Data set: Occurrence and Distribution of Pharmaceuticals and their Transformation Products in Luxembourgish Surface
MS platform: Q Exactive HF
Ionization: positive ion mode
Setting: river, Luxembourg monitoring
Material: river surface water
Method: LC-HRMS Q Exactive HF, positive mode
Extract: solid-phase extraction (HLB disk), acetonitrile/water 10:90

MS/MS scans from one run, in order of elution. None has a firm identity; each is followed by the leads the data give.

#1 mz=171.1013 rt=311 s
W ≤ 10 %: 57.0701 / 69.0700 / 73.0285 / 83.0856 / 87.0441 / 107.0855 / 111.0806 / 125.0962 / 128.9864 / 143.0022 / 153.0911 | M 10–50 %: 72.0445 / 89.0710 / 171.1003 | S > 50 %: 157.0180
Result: By mass alone: 83.0856 C6H11+, 73.0285 C3H5O2+, 69.0700 C5H9+, 57.0701 C4H9+.

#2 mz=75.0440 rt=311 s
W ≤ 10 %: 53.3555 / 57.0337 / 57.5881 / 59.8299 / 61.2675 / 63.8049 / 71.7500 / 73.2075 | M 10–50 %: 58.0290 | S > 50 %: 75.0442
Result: Ion C3H7O2+, likely [M+H]+ of C3H6O2; structure open.

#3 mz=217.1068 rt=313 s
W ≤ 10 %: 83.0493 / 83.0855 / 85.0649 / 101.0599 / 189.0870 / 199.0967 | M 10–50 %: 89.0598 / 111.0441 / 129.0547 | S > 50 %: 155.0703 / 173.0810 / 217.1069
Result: Tentatively Lactone G (AA-DEG), O=C1CCCCC(=O)OCCOCCO1 or a related isomer (C10H16O5, [M+H]+). Confidence 0.62.
Assigned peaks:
- 83.0493 = C5H7O+
- 83.0855 = C6H11+
- 85.0649 = C5H9O+
- 89.0598 = C4H9O2+
- 101.0599 = C5H9O2+
- 111.0441 = C6H7O2+
- 129.0547 = C6H9O3+
- 155.0703 = C8H11O3+
- 173.0810 = C8H13O4+
- 199.0967 = C10H15O4+
- 217.1069 = C10H17O5+ (precursor)
Chance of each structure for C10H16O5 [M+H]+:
- Lactone G (AA-DEG), O=C1CCCCC(=O)OCCOCCO1, p=0.47
- something else, p=0.53

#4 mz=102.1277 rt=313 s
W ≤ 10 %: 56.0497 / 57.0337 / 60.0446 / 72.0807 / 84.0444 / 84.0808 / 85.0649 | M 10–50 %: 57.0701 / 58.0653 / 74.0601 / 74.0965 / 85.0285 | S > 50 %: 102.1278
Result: Ion formula C6H16N+; adduct and structure open.

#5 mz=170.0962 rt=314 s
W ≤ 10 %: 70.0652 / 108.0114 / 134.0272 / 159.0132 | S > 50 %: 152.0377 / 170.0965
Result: Likely calcium adduct ion: CaC6H16N3+. Confidence 0.72.

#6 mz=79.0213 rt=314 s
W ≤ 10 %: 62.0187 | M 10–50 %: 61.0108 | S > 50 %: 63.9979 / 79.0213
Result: Dimethyl sulfoxide, C[S+](C)[O-]; C2H6OS, [M+H]+. No standard was run. Confidence 0.90.
Assigned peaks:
- 61.0108 = C2H5S+
- 79.0213 = C2H7OS+ (precursor)
Chance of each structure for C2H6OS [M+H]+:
- Dimethyl sulfoxide, C[S+](C)[O-], p=0.90
- something else, p=0.10

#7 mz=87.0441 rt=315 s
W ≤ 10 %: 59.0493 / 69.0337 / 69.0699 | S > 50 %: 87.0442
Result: Ion C4H7O2+, likely [M+H]+ of C4H6O2; structure open. A better scan would help confirm this. Confidence 0.83.
Assigned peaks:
- 59.0493 = C3H7O+
- 69.0337 = C4H5O+
- 87.0442 = C4H7O2+ (precursor)
Chance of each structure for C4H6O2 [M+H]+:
- CC(O)=CC=O, p=0.25
- 1,4-Butynediol, OCC#CCO, p=0.07
- buta-1,3-diene-2,3-diol, C=C(O)C(=C)O, p=0.07
- oxetane-2-carbaldehyde, O=CC1CCO1, p=0.04
- something else, p=0.57

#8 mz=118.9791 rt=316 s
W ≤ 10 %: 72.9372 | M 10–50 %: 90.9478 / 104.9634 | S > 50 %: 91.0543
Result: Losses from the precursor: C2H4 to 90.9478.

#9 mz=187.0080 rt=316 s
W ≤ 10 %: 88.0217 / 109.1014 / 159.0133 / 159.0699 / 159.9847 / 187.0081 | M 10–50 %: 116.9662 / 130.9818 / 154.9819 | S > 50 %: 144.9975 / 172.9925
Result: Losses from the precursor: CH4O to 154.9819, C2H2O to 144.9975.

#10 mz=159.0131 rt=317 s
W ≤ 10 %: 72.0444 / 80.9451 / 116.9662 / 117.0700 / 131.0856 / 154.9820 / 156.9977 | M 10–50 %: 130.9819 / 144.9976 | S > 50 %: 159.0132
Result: Likely inorganic or metal-containing ion. A better scan would help confirm this. Confidence 0.78.

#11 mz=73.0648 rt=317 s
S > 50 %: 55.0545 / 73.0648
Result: Ion C4H9O+, likely [M+H]+ of C4H8O; structure open. Class: Organooxygen compounds. Confidence 0.95.
Assigned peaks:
- 55.0545 = C4H7+
- 73.0648 = C4H9O+ (precursor)
Chance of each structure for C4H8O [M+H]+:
- Butanone, CCC(C)=O, p=0.29
- 2-methylpropanal, CC(C)C=O, p=0.11
- something else, p=0.60

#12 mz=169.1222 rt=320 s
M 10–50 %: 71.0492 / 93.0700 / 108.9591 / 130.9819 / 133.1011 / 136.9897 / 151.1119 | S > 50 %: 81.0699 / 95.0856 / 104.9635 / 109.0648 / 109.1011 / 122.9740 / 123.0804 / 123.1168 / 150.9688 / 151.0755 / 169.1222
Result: Ion formula C10H17O2+; adduct and structure open. Confidence 1.00.
Assigned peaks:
- 71.0492 = C4H7O+
- 81.0699 = C6H9+
- 93.0700 = C7H9+
- 95.0856 = C7H11+
- 109.0648 = C7H9O+
- 109.1011 = C8H13+
- 123.0804 = C8H11O+
- 123.1168 = C9H15+
- 133.1011 = C10H13+
- 151.1119 = C10H15O+
- 169.1222 = C10H17O2+ (precursor)
Chance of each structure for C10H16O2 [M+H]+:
- jasmolactone, CC=CCCC1CCCC(=O)O1, p=0.21
- 3,6-dimethyl-octahydro-1-benzofuran-2-one, CC1CCC2C(C1)OC(=O)C2C, p=0.06
- 6-pent-4-enyloxan-2-one, C=CCCCC1CCCC(=O)O1, p=0.03
- something else, p=0.70

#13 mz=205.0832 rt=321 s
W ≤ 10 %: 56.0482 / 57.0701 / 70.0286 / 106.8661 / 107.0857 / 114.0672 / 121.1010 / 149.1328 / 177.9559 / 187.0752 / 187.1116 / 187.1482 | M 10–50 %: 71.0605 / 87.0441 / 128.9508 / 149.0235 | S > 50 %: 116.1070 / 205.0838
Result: Ion formula C10H14NaO3+; adduct and structure open. This ion alone may not settle the call.

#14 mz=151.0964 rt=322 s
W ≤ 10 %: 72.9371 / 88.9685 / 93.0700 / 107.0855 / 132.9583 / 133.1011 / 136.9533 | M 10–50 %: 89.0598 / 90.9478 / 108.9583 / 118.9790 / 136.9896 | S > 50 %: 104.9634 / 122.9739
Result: Ion C6H15O4+, likely [M+H]+ of C6H14O4; structure open. Much of the strong signal is not assigned to this ion.

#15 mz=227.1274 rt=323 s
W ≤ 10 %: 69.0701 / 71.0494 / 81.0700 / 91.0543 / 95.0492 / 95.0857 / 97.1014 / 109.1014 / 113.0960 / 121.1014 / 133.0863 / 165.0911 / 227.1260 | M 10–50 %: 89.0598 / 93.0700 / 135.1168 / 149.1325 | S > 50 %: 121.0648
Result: Ion C12H19O4+, likely [M+H]+ of C12H18O4; structure open. Confidence 0.80.
Assigned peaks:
- 69.0701 = C5H9+
- 71.0494 = C4H7O+
- 81.0700 = C6H9+
- 89.0598 = C4H9O2+
- 91.0543 = C7H7+
- 93.0700 = C7H9+
- 95.0492 = C6H7O+
- 95.0857 = C7H11+
- 97.1014 = C7H13+
- 109.1014 = C8H13+
- 113.0960 = C7H13O+
- 121.0648 = C8H9O+
- 121.1014 = C9H13+
- 133.0863 = C6H13O3+
- 135.1168 = C10H15+
- 149.1325 = C11H17+
- 165.0911 = C10H13O2+
- 227.1260 = C12H19O4+ (precursor)
Chance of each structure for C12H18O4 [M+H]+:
- 2-[2-(2-phenoxyethoxy)ethoxy]ethanol, OCCOCCOCCOc1ccccc1, p=0.43
- something else, p=0.57
